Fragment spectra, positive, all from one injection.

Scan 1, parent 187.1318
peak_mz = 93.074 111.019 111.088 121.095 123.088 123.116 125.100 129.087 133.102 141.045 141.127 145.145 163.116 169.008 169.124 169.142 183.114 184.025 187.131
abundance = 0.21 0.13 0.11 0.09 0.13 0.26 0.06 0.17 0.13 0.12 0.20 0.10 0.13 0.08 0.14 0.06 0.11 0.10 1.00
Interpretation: Fragments: 141.127 C9H17O+, 123.116 C9H15+. Likely formula C10H18O3 ([M+H]+, ion C10H19O3+). Retention 214 s.

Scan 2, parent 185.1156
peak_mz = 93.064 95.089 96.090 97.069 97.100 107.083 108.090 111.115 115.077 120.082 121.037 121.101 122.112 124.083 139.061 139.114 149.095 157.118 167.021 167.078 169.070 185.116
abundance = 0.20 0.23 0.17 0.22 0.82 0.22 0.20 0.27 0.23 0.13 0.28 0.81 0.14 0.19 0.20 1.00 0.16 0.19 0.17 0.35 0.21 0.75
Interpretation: Mass differences fit 2 H2O to 149.095, CH2O2 + H2O to 121.101, C2H2O3 to 111.115. By mass alone: 115.077 C6H11O2+, 97.100 C7H13+. Retention 211 s.

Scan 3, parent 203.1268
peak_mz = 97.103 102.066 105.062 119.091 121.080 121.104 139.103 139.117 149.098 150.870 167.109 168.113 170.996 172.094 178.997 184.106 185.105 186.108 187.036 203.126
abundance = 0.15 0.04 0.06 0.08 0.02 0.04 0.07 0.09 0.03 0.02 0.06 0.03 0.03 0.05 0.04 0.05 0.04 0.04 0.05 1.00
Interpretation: Ion formula C10H19O4+; adduct and structure open. This scan alone may not settle the call. Retention 211 s.

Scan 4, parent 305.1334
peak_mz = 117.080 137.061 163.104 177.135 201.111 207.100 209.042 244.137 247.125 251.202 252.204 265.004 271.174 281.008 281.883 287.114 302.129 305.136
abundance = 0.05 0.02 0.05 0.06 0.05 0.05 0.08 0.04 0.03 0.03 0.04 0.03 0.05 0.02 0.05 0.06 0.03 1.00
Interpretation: Ion formula probably C15H22NaO5+. Another ion of the same compound would help confirm this. Retention 206 s.

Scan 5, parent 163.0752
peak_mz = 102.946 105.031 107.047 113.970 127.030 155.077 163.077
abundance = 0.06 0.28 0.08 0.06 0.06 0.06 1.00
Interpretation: Ion formula C10H11O2+; adduct and structure open. This scan alone may not settle the call. Retention 208 s.

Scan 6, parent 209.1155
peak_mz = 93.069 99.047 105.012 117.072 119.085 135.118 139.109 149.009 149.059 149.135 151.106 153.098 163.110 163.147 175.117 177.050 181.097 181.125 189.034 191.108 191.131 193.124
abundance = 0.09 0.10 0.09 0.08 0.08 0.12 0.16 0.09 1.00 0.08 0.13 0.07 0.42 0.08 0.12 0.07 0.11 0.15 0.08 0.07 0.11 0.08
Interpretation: Fragments: 191.108 C12H15O2+, 149.059 C9H9O2+, 135.118 C10H15+, 119.085 C9H11+, 93.069 C7H9+. Ion formula probably C12H17O3+. Retention 222 s.

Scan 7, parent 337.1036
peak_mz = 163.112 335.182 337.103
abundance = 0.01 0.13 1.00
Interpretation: Ion formula probably C18H18NaO5+. Another ion of the same compound would help confirm this. Retention 207 s.

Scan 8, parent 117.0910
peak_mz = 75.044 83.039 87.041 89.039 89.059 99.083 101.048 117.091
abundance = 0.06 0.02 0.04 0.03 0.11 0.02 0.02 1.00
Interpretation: Likely formula C6H12O2 ([M+H]+, ion C6H13O2+). This scan alone may not settle the call. Retention 205 s.
Structure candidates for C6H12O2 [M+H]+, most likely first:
- 2-Methylvaleric Acid, CCCC(C)C(=O)O (0.14)
- 2-ethylbutyric acid, CCC(CC)C(=O)O (0.12)
- hexanoate, CCCCCC(=O)O (0.10)
- 2,2-dimethylbutyric acid, CCC(C)(C)C(=O)O (0.09)
- Butyl acetate, CCCCOC(C)=O (0.08)
- none of these (0.47)

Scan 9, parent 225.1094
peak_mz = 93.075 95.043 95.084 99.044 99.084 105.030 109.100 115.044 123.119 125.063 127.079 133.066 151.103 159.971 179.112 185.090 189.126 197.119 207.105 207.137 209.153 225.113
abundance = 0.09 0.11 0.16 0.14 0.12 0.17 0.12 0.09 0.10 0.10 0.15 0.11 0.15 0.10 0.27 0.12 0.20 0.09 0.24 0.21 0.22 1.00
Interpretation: Ion formula probably C12H17O4+. This scan alone may not settle the call. Some main peaks are unassigned, so the spectrum may be mixed. Retention 212 s.

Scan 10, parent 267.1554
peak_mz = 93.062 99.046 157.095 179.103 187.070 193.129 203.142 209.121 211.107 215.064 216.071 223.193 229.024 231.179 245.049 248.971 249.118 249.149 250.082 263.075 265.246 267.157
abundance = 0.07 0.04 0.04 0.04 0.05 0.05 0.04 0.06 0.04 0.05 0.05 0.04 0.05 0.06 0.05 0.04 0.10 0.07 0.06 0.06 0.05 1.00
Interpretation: Ion formula probably C15H23O4+. This scan alone may not settle the call. Retention 204 s.

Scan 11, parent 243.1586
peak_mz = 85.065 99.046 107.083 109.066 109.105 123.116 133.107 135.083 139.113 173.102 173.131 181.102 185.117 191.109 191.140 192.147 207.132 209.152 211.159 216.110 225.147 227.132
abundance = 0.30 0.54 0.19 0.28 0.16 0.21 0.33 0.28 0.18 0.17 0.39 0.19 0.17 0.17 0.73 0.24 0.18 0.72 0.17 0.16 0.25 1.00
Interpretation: Ion formula probably C13H23O4+. This scan alone may not settle the call. Some main peaks are unassigned, so the spectrum may be mixed. Retention 222 s.

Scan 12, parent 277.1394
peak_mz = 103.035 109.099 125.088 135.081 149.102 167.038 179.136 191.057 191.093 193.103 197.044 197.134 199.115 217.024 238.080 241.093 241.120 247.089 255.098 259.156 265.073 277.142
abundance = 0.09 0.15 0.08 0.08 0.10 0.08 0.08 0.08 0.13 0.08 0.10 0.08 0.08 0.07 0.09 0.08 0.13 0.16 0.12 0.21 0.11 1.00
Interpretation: Ion formula probably C14H22NaO4+. Another ion of the same compound would help confirm this. Retention 213 s.

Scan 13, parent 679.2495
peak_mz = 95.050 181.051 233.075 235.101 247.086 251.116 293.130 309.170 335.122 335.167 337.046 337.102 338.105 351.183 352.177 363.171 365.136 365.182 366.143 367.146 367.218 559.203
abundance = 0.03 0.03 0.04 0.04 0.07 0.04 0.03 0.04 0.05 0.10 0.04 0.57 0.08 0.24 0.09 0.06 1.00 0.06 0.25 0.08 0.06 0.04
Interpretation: Ion formula probably C35H35N8O5S+. This scan alone may not settle the call. Retention 205 s.
Structure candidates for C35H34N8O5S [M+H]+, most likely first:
- [C-]#[N+]C(=Cc1cc2c(s1)-c1ccc(N(C)CCOC(=O)NCc3ccc(COc4nc(N)nc5nc[nH]c45)cc3)cc1C2(C)C)C(=O)OC (0.16)
- COC(=O)C(C#N)=Cc1cc2c(s1)-c1ccc(N(C)CCOC(=O)NCc3ccc(COc4nc(N)nc5nc[nH]c45)cc3)cc1C2(C)C (0.09)
- none of these (0.75)

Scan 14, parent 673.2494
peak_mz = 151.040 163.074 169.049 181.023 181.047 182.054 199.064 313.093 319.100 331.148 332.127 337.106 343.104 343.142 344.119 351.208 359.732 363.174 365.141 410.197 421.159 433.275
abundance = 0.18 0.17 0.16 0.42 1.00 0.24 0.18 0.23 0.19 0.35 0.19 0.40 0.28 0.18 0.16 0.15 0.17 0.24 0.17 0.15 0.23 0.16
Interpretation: Likely formula C34H40O14 ([M+H]+, ion C34H41O14+). Class: Tannins. This scan alone may not settle the call. Retention 212 s.

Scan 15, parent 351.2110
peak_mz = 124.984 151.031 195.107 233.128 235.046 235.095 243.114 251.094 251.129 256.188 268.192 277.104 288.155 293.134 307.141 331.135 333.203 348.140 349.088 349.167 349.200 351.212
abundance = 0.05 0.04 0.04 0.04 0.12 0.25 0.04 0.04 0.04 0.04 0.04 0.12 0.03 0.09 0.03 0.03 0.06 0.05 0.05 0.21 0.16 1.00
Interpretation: Ion formula probably C18H32NaO5+. Another ion of the same compound would help confirm this. Retention 207 s.

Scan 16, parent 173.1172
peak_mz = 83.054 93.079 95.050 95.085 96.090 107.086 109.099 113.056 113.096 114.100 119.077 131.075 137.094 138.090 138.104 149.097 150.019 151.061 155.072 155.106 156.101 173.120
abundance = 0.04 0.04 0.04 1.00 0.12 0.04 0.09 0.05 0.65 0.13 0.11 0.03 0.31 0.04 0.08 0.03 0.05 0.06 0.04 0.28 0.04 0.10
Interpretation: Likely formula C9H16O3 ([M+H]+, ion C9H17O3+). This scan alone may not settle the call. Retention 215 s.

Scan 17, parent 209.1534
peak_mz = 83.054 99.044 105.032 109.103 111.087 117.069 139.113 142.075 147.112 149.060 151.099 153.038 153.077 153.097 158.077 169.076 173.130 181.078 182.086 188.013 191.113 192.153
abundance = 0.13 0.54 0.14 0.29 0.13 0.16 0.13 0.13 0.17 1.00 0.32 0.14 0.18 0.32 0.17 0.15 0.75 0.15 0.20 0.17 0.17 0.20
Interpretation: By mass alone: 109.103 C8H13+. Retention 210 s.

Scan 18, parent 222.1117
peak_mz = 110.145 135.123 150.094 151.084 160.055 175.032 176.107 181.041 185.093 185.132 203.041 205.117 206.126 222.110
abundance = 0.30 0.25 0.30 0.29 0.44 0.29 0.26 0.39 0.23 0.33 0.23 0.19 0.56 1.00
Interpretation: Ion formula probably C12H16NO3+. This scan alone may not settle the call. Some main peaks are unassigned, so the spectrum may be mixed. Retention 207 s.

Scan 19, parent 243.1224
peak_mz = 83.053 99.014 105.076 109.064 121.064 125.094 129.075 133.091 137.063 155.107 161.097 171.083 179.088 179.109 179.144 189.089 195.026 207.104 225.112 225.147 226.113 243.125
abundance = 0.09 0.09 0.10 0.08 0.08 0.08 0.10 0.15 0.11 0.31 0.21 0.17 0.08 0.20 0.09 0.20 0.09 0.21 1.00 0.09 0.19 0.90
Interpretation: Peaks explained: 225.112 C12H17O4+, 207.104 C12H15O3+, 155.107 C9H15O2+. Ion formula probably C12H19O5+. Retention 211 s.

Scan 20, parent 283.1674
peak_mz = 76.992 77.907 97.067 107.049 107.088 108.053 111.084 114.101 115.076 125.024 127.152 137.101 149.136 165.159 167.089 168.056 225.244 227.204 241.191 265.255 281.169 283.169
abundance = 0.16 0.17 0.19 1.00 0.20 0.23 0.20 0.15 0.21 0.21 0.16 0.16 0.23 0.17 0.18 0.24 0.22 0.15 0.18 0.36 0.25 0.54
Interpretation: Ion formula probably C19H23O2+. This scan alone may not settle the call. Some main peaks are unassigned, so the spectrum may be mixed. Retention 223 s.

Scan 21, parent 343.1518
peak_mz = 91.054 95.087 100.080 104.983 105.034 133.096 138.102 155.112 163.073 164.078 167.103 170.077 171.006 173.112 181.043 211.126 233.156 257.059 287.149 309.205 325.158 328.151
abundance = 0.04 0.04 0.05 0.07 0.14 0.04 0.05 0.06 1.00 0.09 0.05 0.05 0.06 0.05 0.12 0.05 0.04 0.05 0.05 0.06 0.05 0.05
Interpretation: Fragments: 105.034 C7H5O+, 104.983 C2HO5+, 95.087 C7H11+, 91.054 C7H7+. Ion formula probably C20H23O5+. Some main peaks are unassigned, so the spectrum may be mixed. Retention 213 s.

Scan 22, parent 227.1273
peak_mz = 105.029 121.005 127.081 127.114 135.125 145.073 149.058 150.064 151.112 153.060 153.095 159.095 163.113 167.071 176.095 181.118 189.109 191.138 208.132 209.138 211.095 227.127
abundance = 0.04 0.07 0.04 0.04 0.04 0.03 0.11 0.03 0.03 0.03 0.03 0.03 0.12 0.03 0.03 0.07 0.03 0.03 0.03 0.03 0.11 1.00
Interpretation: Ion formula probably C12H19O4+. Retention 222 s.

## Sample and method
Source: Homo sapiens
Instrument: maXis
Preparation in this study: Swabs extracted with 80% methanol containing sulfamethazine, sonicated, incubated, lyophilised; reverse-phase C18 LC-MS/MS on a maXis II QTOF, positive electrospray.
Clinical group: deceased
Method: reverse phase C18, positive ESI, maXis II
Treatment: decomposition of donor body outdoors
Extract: 80% methanol
Material: skin swab
Dataset: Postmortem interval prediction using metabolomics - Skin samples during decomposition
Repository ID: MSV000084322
